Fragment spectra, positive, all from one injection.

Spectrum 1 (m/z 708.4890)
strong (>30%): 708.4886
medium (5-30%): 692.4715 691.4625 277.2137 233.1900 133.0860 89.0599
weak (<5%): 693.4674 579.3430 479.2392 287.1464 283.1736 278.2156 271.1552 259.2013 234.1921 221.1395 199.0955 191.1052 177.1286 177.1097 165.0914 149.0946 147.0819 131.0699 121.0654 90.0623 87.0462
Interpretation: Tentatively Octoxynol-11, CC(C)(C)CC(C)(C)c1ccc(OCCOCCOCCOCCOCCOCCOCCOCCOCCOCCOCCO)cc1 or a related isomer (C36H66O12, [M+NH4]+). Retention 651 s.
Annotated peaks: 708.4886: C36H70NO12+ (precursor); 691.4625: C36H67O12+ loss of NH3; 287.1464: C14H23O6+; 283.1736: C12H27O7+; 277.2137: C18H29O2+; 233.1900: C16H25O+; 199.0955: C10H15O4+; 191.1052: C12H15O2+; 177.1097: C8H17O4+; 165.0914: C10H13O2+; 149.0946: C10H13O+; 133.0860: C6H13O3+; 131.0699: C6H11O3+; 121.0654: C8H9O+; 89.0599: C4H9O2+
Structure candidates for C36H66O12 [M+NH4]+, most likely first: Octoxynol-11, CC(C)(C)CC(C)(C)c1ccc(OCCOCCOCCOCCOCCOCCOCCOCCOCCOCCOCCO)cc1 (21%); CCCCCCCCc1ccc(OCCOCCOCCOCCOCCOCCOCCOCCOCCOCCOCCO)cc1 (14%); none of these (65%)

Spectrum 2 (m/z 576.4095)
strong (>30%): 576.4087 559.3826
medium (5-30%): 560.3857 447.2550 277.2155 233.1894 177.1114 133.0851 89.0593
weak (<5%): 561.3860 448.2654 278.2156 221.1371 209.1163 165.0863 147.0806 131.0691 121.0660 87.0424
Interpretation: [M+NH4]+ of C30H54O9, probably Anapoe-X-114, CC(C)(C)CC(C)(C)c1ccc(OCCOCCOCCOCCOCCOCCOCCOCCO)cc1. Class: Benzene and substituted derivatives. Retention 654 s.
Annotated peaks: 576.4087: C30H58NO9+ (precursor); 559.3826: C30H55O9+ loss of NH3; 447.2550: C22H39O9+; 277.2155: C18H29O2+; 233.1894: C16H25O+; 177.1114: C8H17O4+; 147.0806: C10H11O+; 133.0851: C6H13O3+; 131.0691: C6H11O3+; 89.0593: C4H9O2+
Structure candidates for C30H54O9 [M+NH4]+, most likely first: Anapoe-X-114, CC(C)(C)CC(C)(C)c1ccc(OCCOCCOCCOCCOCCOCCOCCOCCO)cc1 (74%); CCCCCCCCc1ccc(OCCOCCOCCOCCOCCOCCOCCOCCO)cc1 (4%); none of these (22%)

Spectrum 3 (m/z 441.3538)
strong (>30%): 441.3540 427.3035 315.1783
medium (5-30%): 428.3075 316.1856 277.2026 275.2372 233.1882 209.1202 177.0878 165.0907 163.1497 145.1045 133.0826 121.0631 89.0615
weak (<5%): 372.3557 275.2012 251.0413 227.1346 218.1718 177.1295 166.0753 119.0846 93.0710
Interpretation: Ion formula C24H50NaO5+; adduct and structure open. Another ion of the same compound would help confirm this. Much of the strong signal is not assigned to this ion. Retention 645 s.

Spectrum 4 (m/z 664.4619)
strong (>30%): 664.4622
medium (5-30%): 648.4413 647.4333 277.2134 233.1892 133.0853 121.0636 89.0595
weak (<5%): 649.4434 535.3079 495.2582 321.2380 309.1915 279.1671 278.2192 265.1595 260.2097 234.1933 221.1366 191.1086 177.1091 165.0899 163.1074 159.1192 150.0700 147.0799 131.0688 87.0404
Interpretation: [M+NH4]+ of C34H62O11; best candidate, uncertain: Oxtoxynol-10, CC(C)(C)CC(C)(C)c1ccc(OCCOCCOCCOCCOCCOCCOCCOCCOCCOCCO)cc1. Retention 653 s.
Annotated peaks: 664.4622: C34H66NO11+ (precursor); 647.4333: C34H63O11+ loss of NH3; 535.3079: C26H47O11+; 309.1915: C14H29O7+; 277.2134: C18H29O2+; 265.1595: C19H21O+; 233.1892: C16H25O+; 221.1366: C10H21O5+; 165.0899: C10H13O2+; 147.0799: C10H11O+; 133.0853: C6H13O3+; 131.0688: C6H11O3+; 121.0636: C8H9O+; 89.0595: C4H9O2+
Structure candidates for C34H62O11 [M+NH4]+, most likely first: Oxtoxynol-10, CC(C)(C)CC(C)(C)c1ccc(OCCOCCOCCOCCOCCOCCOCCOCCOCCOCCO)cc1 (59%); CCCCCCCCc1ccc(OCCOCCOCCOCCOCCOCCOCCOCCOCCOCCO)cc1 (10%); CCCCCC(C)(C)c1ccc(OCCOCCOCCOCCOCCOCCOCCOCCOCCOCCO)cc1 (4%); none of these (27%)

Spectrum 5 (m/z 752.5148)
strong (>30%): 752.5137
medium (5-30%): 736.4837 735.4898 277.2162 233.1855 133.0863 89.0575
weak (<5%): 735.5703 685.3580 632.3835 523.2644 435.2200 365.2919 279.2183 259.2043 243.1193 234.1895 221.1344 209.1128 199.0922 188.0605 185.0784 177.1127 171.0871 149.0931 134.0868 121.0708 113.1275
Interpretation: Best ion formula, uncertain: C38H74NO13+. Retention 654 s.
Annotated peaks: 752.5137: C38H74NO13+ (precursor); 736.4837: C37H70NO13+ loss of CH4; 735.4898: C38H71O13+ loss of NH3; 435.2200: C20H35O10+; 277.2162: C18H29O2+; 259.2043: C18H27O+; 185.0784: C9H13O4+; 177.1127: C8H17O4+; 133.0863: C6H13O3+
Structure candidates for C38H70O13 [M+NH4]+, most likely first: CC(C)(C)CC(C)(C)c1ccc(OCCOCCOCCOCCOCCOCCOCCOCCOCCOCCOCCOCCO)cc1 (14%); CCCCCCCCc1ccc(OCCOCCOCCOCCOCCOCCOCCOCCOCCOCCOCCOCCO)cc1 (11%); none of these (75%)

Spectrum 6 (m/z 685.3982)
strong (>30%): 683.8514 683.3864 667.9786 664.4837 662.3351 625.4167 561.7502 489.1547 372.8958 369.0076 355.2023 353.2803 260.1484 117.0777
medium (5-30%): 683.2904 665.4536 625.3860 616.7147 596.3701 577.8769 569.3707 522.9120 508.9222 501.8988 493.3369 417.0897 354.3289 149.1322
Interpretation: Ion formula C34H62KO11+; adduct and structure open. Another ion of the same compound would help confirm this. Retention 646 s.

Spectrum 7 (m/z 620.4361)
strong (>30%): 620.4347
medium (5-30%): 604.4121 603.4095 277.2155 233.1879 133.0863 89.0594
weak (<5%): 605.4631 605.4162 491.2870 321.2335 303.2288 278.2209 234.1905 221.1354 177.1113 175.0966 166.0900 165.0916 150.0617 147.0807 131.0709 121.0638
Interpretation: [M+NH4]+ of C32H58O10; best candidate, uncertain: Igepal CA, CC(C)(C)CC(C)(C)c1ccc(OCCOCCOCCOCCOCCOCCOCCOCCOCCO)cc1. Retention 649 s.
Annotated peaks: 620.4347: C32H62NO10+ (precursor); 603.4095: C32H59O10+ loss of NH3; 491.2870: C24H43O10+; 303.2288: C20H31O2+; 277.2155: C18H29O2+; 233.1879: C16H25O+; 221.1354: C10H21O5+; 177.1113: C8H17O4+; 175.0966: C8H15O4+; 165.0916: C10H13O2+; 147.0807: C10H11O+; 133.0863: C6H13O3+; 131.0709: C6H11O3+; 121.0638: C8H9O+; 89.0594: C4H9O2+
Structure candidates for C32H58O10 [M+NH4]+, most likely first: Igepal CA, CC(C)(C)CC(C)(C)c1ccc(OCCOCCOCCOCCOCCOCCOCCOCCOCCO)cc1 (59%); CCCCCCCCc1ccc(OCCOCCOCCOCCOCCOCCOCCOCCOCCO)cc1 (13%); none of these (28%)

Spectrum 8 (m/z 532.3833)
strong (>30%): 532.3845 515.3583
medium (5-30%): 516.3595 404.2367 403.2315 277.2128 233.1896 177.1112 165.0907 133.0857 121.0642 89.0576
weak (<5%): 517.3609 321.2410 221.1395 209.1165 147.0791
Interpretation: [M+NH4]+ of C28H50O8, probably CC(C)(C)CC(C)(C)c1ccc(OCCOCCOCCOCCOCCOCCOCCO)cc1. Retention 653 s.
Annotated peaks: 532.3845: C28H54NO8+ (precursor); 515.3583: C28H51O8+ loss of NH3; 403.2315: C20H35O8+; 277.2128: C18H29O2+; 233.1896: C16H25O+; 165.0907: C10H13O2+; 121.0642: C8H9O+
Structure candidates for C28H50O8 [M+NH4]+, most likely first: CC(C)(C)CC(C)(C)c1ccc(OCCOCCOCCOCCOCCOCCOCCO)cc1 (76%); CCCCCC(C)(C)c1ccc(OCCOCCOCCOCCOCCOCCOCCO)cc1 (4%); none of these (20%)

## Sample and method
Species: Citrus sinensis
Instrument: maXis 4G
Extract: ethanol (100%)
Material: leaf
Data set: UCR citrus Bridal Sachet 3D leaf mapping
